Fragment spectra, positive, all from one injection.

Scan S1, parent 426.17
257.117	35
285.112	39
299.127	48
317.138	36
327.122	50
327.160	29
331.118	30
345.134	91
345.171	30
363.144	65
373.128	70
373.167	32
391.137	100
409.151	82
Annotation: No formula scored well. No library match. RT = 263 s

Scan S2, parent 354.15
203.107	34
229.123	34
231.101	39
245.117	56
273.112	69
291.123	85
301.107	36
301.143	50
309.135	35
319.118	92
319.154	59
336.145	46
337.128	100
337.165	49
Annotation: Probably not a sample metabolite as such: calcium adduct ion, CaC12H30N2O5S+. RT = 263 s

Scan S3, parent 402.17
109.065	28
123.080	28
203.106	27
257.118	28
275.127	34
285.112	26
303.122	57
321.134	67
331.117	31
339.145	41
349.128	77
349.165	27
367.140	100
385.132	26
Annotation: Small ions: 109.065 C7H9O+. No formula scored well. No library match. RT = 264 s

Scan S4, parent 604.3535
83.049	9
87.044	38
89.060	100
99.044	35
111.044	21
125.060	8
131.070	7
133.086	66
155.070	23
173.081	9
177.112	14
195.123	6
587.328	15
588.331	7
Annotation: Small ions: 155.070 C8H11O3+, 133.086 C6H13O3+, 125.060 C7H9O2+, 99.044 C5H7O2+, 89.060 C4H9O2+, 87.044 C4H7O2+, 83.049 C5H7O+. No formula scored well. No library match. RT = 264 s

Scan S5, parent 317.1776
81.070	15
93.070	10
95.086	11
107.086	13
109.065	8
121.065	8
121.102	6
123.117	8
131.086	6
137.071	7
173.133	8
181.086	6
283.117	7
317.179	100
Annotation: Small ions: 173.133 C13H17+, 131.086 C10H11+, 123.117 C9H15+, 121.102 C9H13+, 109.065 C7H9O+, 107.086 C8H11+, 95.086 C7H11+, 93.070 C7H9+, 81.070 C6H9+. No formula scored well. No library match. RT = 266 s

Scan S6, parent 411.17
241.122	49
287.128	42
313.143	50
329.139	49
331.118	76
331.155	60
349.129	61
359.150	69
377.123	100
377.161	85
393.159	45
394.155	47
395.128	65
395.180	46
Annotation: No formula scored well. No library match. RT = 266 s

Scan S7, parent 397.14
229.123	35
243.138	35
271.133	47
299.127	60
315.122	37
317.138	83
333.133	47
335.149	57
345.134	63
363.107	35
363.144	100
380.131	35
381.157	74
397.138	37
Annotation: Likely metal adduct ion. RT = 266 s

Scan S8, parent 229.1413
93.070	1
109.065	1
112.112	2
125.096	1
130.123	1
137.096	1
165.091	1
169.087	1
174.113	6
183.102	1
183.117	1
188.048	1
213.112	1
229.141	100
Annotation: Small ions: 174.113 C8H16NO3+, 112.112 C7H14N+. No formula scored well. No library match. RT = 269 s

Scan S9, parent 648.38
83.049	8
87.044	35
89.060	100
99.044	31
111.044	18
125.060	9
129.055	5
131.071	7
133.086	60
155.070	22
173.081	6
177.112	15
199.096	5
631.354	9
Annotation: Small ions: 155.070 C8H11O3+, 133.086 C6H13O3+, 131.071 C6H11O3+, 129.055 C6H9O3+, 125.060 C7H9O2+, 111.044 C6H7O2+, 99.044 C5H7O2+, 89.060 C4H9O2+, 87.044 C4H7O2+, 83.049 C5H7O+. No formula scored well. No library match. RT = 272 s

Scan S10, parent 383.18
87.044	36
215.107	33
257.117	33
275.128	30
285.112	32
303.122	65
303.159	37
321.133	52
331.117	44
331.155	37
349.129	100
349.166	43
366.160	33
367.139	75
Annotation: Small ions: 87.044 C4H7O2+. No formula scored well. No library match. RT = 272 s

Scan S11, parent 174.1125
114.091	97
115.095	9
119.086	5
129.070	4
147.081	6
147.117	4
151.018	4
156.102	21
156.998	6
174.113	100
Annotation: Small ions: 156.102 C8H14NO2+, 114.091 C6H12NO+. No formula scored well. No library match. RT = 275 s

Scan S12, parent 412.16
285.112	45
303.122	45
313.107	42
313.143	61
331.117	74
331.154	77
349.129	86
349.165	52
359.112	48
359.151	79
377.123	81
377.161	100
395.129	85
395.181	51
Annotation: No formula scored well. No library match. RT = 275 s

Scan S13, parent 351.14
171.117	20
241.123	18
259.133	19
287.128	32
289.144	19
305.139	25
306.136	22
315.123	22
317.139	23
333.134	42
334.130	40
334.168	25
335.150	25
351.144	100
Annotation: Likely metal adduct ion. RT = 277 s

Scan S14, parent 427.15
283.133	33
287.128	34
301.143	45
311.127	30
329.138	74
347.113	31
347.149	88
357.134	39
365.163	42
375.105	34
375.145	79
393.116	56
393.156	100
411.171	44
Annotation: No formula scored well. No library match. RT = 278 s

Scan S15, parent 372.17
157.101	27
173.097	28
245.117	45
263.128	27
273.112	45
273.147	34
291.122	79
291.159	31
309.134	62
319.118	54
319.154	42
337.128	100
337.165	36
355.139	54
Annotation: Probably not a sample metabolite as such: calcium adduct ion, CaC16H30NO6+. A better scan would help confirm this. RT = 278 s

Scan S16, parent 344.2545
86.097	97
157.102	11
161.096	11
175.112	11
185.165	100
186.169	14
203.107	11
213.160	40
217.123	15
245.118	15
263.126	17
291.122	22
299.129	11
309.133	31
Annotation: Small ions: 86.097 C5H12N+. No formula scored well. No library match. RT = 279 s

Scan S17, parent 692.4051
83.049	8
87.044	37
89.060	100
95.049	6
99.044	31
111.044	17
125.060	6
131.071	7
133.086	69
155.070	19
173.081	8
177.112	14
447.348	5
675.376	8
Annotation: Small ions: 131.071 C6H11O3+, 125.060 C7H9O2+, 99.044 C5H7O2+, 89.060 C4H9O2+, 87.044 C4H7O2+, 83.049 C5H7O+. No formula scored well. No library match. RT = 282 s

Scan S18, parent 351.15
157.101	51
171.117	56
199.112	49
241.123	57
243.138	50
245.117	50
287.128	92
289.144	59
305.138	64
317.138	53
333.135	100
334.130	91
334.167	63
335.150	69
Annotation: Probably not a sample metabolite as such: calcium adduct ion, CaC14H31O5S+. RT = 283 s

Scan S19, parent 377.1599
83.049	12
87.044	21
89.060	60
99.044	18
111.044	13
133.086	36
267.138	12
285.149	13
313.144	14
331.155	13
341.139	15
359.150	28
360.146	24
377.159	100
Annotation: Small ions: 133.086 C6H13O3+, 111.044 C6H7O2+, 99.044 C5H7O2+, 89.060 C4H9O2+, 87.044 C4H7O2+, 83.049 C5H7O+. No formula scored well. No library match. RT = 283 s

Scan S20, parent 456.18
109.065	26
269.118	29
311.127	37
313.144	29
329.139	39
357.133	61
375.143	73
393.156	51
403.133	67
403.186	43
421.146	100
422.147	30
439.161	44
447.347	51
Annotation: No formula scored well. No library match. RT = 284 s

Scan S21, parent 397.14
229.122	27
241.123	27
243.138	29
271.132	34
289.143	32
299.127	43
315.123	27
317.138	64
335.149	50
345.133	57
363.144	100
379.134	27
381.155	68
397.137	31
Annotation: Likely metal adduct ion. RT = 286 s

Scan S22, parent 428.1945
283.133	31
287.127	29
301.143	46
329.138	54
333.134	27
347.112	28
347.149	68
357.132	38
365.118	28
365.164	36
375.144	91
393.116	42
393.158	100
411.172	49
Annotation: Probably not a sample metabolite as such: calcium adduct ion, CaC14H36N4O6S+. RT = 287 s

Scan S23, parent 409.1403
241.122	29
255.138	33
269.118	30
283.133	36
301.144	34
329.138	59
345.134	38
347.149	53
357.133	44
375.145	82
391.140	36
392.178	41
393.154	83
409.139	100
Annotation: No formula scored well. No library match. RT = 289 s

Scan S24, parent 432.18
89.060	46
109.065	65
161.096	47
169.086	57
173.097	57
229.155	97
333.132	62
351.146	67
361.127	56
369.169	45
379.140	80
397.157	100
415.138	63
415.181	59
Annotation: Small ions: 89.060 C4H9O2+. No formula scored well. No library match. RT = 290 s

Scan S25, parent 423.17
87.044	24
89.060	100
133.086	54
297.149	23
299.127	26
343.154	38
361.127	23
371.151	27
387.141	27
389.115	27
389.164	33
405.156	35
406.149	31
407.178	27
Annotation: Small ions: 89.060 C4H9O2+, 87.044 C4H7O2+. No formula scored well. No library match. RT = 290 s

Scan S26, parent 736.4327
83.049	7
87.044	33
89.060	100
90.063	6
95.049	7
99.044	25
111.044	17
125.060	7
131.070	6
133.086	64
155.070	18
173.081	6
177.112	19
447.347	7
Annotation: Small ions: 131.070 C6H11O3+, 125.060 C7H9O2+, 111.044 C6H7O2+, 99.044 C5H7O2+, 89.060 C4H9O2+, 87.044 C4H7O2+, 83.049 C5H7O+. No formula scored well. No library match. RT = 290 s

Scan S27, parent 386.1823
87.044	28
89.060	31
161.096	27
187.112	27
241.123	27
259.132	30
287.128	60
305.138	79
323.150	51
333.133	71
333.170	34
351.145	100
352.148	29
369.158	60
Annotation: Small ions: 89.060 C4H9O2+, 87.044 C4H7O2+. No formula scored well. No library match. RT = 293 s

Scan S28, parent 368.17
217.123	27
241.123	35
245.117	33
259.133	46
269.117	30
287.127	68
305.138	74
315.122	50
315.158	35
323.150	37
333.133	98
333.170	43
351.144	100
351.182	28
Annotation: No formula scored well. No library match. RT = 297 s

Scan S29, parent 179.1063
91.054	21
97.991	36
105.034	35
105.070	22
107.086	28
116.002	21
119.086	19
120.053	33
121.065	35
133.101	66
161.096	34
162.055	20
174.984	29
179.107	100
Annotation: Small ions: 133.101 C10H13+, 119.086 C9H11+, 107.086 C8H11+, 105.070 C8H9+, 91.054 C7H7+. No formula scored well. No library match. RT = 300 s

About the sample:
Source given for the study: environmental samples
Mass spectrometer: Q Exactive
Preparation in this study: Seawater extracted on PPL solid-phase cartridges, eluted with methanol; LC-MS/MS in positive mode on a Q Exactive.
Method: positive mode
Material: seawater dissolved organic matter
Extract: PPL solid-phase extraction
Study: Marine DOM Hawaii K-Bay Survey
